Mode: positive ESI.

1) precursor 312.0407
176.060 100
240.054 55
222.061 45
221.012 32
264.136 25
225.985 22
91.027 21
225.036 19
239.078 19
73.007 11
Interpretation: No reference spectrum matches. Formula: undetermined. RT 7.7 min.

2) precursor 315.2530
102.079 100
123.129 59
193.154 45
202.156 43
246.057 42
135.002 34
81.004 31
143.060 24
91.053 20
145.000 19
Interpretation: Best ion formula, uncertain: C18H35O4+. This scan alone may not settle the call. Much of the strong signal is not assigned to this ion. RT 7.7 min.

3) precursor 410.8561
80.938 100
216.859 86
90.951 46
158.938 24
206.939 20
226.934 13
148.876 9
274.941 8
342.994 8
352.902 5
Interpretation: Likely inorganic or metal-containing ion. RT 7.7 min.

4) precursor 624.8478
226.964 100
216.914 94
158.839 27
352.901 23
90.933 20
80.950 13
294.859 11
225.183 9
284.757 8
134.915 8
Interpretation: Likely inorganic or metal-containing ion. RT 7.7 min.

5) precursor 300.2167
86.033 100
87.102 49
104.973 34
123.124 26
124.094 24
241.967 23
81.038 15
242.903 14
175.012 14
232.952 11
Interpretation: The ion is C16H30NO4+. This scan alone may not settle the call. Much of the strong signal is not assigned to this ion. RT 7.7 min.

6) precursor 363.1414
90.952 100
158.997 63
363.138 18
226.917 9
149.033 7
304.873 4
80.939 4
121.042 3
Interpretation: Best ion formula, uncertain: C17H24NaO7+. This ion alone may not settle the call. Much of the strong signal is not assigned to this ion. RT 7.7 min.

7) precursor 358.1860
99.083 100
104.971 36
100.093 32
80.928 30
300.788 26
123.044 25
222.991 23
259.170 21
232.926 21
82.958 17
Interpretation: The ion is C17H28NO7+. This scan alone may not settle the call. Much of the strong signal is not assigned to this ion. RT 7.7 min.

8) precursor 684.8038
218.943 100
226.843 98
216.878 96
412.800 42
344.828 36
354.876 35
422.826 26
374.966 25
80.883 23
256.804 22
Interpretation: Likely inorganic or metal-containing ion. RT 7.7 min.

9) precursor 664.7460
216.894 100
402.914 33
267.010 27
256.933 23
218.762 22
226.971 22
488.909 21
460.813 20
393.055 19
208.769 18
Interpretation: Likely inorganic or metal-containing ion. RT 7.7 min.

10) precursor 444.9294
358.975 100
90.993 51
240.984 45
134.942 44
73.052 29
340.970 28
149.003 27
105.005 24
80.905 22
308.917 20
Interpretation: Likely inorganic or metal-containing ion. RT 7.7 min.

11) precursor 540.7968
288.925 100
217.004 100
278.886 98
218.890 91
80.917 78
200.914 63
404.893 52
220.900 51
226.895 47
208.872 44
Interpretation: Likely inorganic or metal-containing ion. RT 7.7 min.

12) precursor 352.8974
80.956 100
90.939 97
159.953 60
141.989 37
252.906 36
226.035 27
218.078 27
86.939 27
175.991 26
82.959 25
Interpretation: Likely inorganic or metal-containing ion. This scan alone may not settle the call. RT 7.7 min.

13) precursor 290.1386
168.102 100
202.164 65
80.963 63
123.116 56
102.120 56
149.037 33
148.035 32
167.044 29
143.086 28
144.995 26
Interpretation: Ion C16H20NO4+, likely [M+H]+ of C16H19NO4; structure open. Much of the strong signal is not assigned to this ion. RT 7.7 min.

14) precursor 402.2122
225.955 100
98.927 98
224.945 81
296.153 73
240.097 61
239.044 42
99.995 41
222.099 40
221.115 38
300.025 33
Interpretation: Likely siloxane background ion. This scan alone may not settle the call. RT 7.7 min.

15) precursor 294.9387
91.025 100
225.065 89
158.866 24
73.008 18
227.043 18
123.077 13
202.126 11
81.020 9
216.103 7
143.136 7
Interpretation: Likely salt cluster ion: C4O4F6Na3+. This scan alone may not settle the call. RT 7.7 min.

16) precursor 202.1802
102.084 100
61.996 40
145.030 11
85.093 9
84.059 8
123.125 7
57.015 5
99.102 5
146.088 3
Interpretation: Best ion formula, uncertain: C11H24NO2+. Much of the strong signal is not assigned to this ion. RT 7.7 min.

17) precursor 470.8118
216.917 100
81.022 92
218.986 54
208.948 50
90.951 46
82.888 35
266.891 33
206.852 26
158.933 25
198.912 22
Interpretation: Likely inorganic or metal-containing ion. RT 7.7 min.

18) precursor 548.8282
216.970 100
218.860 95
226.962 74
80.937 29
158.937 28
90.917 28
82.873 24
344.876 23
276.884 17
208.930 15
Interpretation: Likely inorganic or metal-containing ion. RT 7.7 min.

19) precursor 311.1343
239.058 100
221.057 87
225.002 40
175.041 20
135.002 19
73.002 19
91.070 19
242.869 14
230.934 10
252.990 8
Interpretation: Likely siloxane background ion. This scan alone may not settle the call. RT 7.7 min.

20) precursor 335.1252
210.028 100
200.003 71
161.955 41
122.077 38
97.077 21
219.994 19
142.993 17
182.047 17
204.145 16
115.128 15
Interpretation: Best ion formula, uncertain: C19H20NaO4+. Much of the strong signal is not assigned to this ion. RT 7.7 min.

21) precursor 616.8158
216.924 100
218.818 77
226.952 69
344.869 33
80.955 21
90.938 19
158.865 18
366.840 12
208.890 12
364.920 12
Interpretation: Likely inorganic or metal-containing ion. RT 7.7 min.

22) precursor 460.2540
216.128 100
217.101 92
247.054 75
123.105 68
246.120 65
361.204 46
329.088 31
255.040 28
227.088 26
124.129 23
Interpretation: Best ion formula, uncertain: C22H38NO9+. This scan alone may not settle the call. Much of the strong signal is not assigned to this ion. RT 7.7 min.

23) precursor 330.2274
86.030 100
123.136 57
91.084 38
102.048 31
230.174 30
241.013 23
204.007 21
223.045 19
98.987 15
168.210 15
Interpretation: Best ion formula, uncertain: C17H32NO5+. Much of the strong signal is not assigned to this ion. RT 7.7 min.

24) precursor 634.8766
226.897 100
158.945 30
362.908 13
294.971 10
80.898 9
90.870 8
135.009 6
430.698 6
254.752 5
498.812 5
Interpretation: Likely inorganic or metal-containing ion. RT 7.7 min.

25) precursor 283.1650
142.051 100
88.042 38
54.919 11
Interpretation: Best ion formula, uncertain: C14H23N2O4+. This scan alone may not settle the call. RT 7.7 min.

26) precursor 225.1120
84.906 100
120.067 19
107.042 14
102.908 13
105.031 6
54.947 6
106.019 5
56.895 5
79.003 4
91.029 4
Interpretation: The ion is C12H17O4+. This scan alone may not settle the call. Much of the strong signal is not assigned to this ion. RT 7.7 min.

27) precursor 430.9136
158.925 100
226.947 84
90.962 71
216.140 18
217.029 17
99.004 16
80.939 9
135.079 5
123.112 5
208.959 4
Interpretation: Likely inorganic or metal-containing ion. RT 7.7 min.

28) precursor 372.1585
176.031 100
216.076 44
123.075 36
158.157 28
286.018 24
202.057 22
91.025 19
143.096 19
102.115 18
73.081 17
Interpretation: The ion is C19H23ClN5O+. This scan alone may not settle the call. Much of the strong signal is not assigned to this ion. RT 7.7 min.

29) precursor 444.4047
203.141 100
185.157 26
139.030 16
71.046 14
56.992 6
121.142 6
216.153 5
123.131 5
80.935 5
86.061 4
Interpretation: The ion is C26H54NO4+. This scan alone may not settle the call. RT 7.7 min.

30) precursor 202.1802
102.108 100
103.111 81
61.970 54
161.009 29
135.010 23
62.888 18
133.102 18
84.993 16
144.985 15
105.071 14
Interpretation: Best ion formula, uncertain: C11H24NO2+. Much of the strong signal is not assigned to this ion. RT 7.7 min.

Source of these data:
Source: Homo sapiens
Acquired on: Orbitrap Eclipse
Study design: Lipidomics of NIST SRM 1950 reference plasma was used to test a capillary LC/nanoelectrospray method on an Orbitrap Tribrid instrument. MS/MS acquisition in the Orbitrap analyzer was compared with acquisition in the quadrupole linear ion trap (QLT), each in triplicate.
Method: MS/MS in quadrupole linear ion trap
Material: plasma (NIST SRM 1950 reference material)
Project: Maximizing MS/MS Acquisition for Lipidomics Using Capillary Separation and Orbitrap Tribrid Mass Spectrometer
